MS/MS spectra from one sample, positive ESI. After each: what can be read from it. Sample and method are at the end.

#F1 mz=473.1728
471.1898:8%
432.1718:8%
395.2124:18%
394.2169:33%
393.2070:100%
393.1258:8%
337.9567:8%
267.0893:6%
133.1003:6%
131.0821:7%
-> Losses from the precursor: HPO3 to 393.2070. No formula scored well. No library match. RT 143 s.

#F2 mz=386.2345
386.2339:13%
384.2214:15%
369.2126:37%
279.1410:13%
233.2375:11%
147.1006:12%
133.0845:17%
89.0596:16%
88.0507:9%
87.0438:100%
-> Fragments with one fitting formula: 89.0596 C4H9O2+, 87.0438 C4H7O2+. No formula scored well. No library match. RT 174 s.

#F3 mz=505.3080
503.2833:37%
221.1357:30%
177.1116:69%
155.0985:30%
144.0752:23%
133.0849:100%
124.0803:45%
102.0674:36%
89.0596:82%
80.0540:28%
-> Fragments with one fitting formula: 89.0596 C4H9O2+. No formula scored well. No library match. RT 244 s.

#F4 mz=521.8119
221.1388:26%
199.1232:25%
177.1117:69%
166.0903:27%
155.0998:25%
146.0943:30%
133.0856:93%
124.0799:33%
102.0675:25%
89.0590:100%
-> Fragments with one fitting formula: 89.0590 C4H9O2+. No formula scored well. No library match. RT 245 s.

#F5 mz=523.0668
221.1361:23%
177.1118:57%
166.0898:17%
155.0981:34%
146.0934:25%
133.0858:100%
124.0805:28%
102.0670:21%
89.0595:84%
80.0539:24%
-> Fragments with one fitting formula: 89.0595 C4H9O2+. No formula scored well. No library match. RT 246 s.

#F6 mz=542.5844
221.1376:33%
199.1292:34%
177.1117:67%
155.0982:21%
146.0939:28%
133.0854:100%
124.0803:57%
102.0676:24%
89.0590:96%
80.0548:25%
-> Fragments with one fitting formula: 89.0590 C4H9O2+. No formula scored well. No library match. RT 247 s.

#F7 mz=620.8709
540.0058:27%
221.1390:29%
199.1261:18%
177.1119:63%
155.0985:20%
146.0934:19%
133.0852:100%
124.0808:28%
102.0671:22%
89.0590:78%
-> Fragments with one fitting formula: 89.0590 C4H9O2+. No formula scored well. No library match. RT 252 s.

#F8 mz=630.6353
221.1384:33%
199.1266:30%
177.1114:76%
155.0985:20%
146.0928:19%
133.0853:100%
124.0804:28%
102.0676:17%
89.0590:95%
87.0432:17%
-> Fragments with one fitting formula: 89.0590 C4H9O2+, 87.0432 C4H7O2+. No formula scored well. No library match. RT 253 s.

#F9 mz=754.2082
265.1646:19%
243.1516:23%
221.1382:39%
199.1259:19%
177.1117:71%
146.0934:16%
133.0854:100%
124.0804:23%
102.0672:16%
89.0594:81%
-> Fragments with one fitting formula: 89.0594 C4H9O2+. No formula scored well. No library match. RT 260 s.

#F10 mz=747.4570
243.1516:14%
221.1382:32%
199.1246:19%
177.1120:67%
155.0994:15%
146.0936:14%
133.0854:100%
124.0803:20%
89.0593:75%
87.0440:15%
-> Fragments with one fitting formula: 89.0593 C4H9O2+, 87.0440 C4H7O2+. No formula scored well. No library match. RT 260 s.

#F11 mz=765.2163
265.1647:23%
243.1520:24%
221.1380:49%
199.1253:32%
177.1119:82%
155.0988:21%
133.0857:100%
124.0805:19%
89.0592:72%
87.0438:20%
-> Fragments with one fitting formula: 89.0592 C4H9O2+, 87.0438 C4H7O2+. No formula scored well. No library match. RT 260 s.

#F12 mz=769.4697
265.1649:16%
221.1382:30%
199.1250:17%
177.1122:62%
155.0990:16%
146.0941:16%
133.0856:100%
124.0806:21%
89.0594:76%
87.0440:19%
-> Tentative composition C48H65O8+. A better scan would help confirm this. Estimated probability 0.62. RT 261 s.
Candidates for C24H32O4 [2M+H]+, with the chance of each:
CC(CCC(=O)O)C1CCC2C3CCC4=CC(=O)C=CC4(C)C3CC(=O)C12C 28%
other 72%
Assigned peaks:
87.0440 = C4H7O2+
265.1649 = C12H25O6+

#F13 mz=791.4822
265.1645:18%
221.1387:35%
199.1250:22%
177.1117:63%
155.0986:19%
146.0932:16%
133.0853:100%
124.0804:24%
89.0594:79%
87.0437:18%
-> Fragments with one fitting formula: 89.0594 C4H9O2+, 87.0437 C4H7O2+. No formula scored well. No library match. RT 262 s.

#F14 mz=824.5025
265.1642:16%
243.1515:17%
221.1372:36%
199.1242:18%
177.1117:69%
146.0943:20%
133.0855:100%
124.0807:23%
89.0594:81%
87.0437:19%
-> Fragments with one fitting formula: 89.0594 C4H9O2+, 87.0437 C4H7O2+. No formula scored well. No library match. RT 264 s.

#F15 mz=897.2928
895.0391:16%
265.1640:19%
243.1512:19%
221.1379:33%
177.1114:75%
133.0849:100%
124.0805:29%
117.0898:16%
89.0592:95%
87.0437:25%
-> Fragments with one fitting formula: 89.0592 C4H9O2+, 87.0437 C4H7O2+. No formula scored well. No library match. RT 266 s.

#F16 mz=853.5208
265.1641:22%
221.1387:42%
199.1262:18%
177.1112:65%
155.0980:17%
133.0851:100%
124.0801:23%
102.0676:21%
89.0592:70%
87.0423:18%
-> Fragments with one fitting formula: 89.0592 C4H9O2+. No formula scored well. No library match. RT 266 s.

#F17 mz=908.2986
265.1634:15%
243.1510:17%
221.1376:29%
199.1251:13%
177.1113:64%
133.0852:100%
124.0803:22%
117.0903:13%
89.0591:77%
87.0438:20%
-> Fragments with one fitting formula: 89.0591 C4H9O2+, 87.0438 C4H7O2+. No formula scored well. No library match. RT 267 s.

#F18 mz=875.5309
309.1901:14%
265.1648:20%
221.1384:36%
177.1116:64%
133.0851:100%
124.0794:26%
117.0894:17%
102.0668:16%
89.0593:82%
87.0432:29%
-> Fragments with one fitting formula: 89.0593 C4H9O2+, 87.0432 C4H7O2+. No formula scored well. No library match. RT 267 s.

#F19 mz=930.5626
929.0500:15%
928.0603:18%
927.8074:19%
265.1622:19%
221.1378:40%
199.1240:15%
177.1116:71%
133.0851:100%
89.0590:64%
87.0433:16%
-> Fragments with one fitting formula: 89.0590 C4H9O2+, 87.0433 C4H7O2+. No formula scored well. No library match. RT 268 s.

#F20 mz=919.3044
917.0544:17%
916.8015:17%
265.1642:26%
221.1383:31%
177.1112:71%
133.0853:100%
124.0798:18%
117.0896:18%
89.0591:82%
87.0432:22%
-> Fragments with one fitting formula: 89.0591 C4H9O2+, 87.0432 C4H7O2+. No formula scored well. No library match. RT 268 s.

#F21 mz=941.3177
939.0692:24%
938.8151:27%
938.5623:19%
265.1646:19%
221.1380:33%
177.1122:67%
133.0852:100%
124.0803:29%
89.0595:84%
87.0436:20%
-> Fragments with one fitting formula: 89.0595 C4H9O2+, 87.0436 C4H7O2+. No formula scored well. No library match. RT 268 s.

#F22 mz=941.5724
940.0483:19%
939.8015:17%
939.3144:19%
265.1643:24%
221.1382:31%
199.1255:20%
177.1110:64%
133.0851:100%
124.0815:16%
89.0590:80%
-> Fragments with one fitting formula: 89.0590 C4H9O2+. No formula scored well. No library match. RT 268 s.

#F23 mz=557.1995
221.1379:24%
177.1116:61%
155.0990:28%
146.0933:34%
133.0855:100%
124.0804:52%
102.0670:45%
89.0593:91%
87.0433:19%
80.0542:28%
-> Fragments with one fitting formula: 89.0593 C4H9O2+, 87.0433 C4H7O2+. No formula scored well. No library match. RT 269 s.

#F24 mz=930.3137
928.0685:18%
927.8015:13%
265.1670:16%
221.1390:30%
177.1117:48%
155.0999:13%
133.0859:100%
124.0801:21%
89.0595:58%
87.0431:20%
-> Fragments with one fitting formula: 89.0595 C4H9O2+, 87.0431 C4H7O2+. No formula scored well. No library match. RT 269 s.

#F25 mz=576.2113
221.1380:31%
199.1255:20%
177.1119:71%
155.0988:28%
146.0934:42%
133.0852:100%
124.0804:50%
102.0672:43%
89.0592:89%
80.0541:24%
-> Fragments with one fitting formula: 89.0592 C4H9O2+. No formula scored well. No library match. RT 269 s.

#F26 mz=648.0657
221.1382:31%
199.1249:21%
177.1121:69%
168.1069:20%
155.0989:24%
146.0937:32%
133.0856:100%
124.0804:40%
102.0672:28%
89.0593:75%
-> Fragments with one fitting formula: 89.0593 C4H9O2+. No formula scored well. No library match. RT 270 s.

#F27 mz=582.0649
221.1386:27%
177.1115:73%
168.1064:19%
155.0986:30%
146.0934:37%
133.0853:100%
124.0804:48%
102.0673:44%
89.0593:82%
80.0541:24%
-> Fragments with one fitting formula: 89.0593 C4H9O2+. No formula scored well. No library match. RT 270 s.

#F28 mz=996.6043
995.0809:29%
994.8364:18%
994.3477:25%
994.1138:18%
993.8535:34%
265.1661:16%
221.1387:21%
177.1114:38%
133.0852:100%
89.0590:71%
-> Fragments with one fitting formula: 89.0590 C4H9O2+. No formula scored well. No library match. RT 270 s.

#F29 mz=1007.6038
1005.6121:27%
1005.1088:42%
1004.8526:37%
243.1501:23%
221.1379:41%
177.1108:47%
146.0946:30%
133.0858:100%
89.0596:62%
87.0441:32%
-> Fragments with one fitting formula: 89.0596 C4H9O2+, 87.0441 C4H7O2+. No formula scored well. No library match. RT 270 s.

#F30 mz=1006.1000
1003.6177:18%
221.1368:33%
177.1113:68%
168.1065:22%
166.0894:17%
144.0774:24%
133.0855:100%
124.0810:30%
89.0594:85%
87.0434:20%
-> Fragments with one fitting formula: 89.0594 C4H9O2+, 87.0434 C4H7O2+. No formula scored well. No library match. RT 271 s.

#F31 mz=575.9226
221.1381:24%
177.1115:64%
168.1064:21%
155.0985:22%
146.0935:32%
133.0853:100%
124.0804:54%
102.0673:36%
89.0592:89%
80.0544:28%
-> Fragments with one fitting formula: 89.0592 C4H9O2+. No formula scored well. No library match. RT 271 s.

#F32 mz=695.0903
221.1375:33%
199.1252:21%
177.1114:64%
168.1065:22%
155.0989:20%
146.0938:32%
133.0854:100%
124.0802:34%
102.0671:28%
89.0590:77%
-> Fragments with one fitting formula: 89.0590 C4H9O2+. No formula scored well. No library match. RT 271 s.

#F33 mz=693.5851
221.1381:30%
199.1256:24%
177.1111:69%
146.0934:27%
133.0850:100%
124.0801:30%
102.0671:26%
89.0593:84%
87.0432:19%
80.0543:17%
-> Fragments with one fitting formula: 89.0593 C4H9O2+, 87.0432 C4H7O2+. No formula scored well. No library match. RT 272 s.

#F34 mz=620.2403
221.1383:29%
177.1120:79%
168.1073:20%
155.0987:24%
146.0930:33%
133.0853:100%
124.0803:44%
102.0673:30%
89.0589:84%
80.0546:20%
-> Fragments with one fitting formula: 89.0589 C4H9O2+. No formula scored well. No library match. RT 272 s.

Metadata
Source: Homo sapiens
MS platform: maXis impact HD
Study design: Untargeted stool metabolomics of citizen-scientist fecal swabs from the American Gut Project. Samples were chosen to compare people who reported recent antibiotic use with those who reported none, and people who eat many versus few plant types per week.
Material: stool (fecal swab)
Method: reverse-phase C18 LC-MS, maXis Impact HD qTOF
Extract: 90% ethanol-water
Project: American Gut Phase 1 - Metabolomics
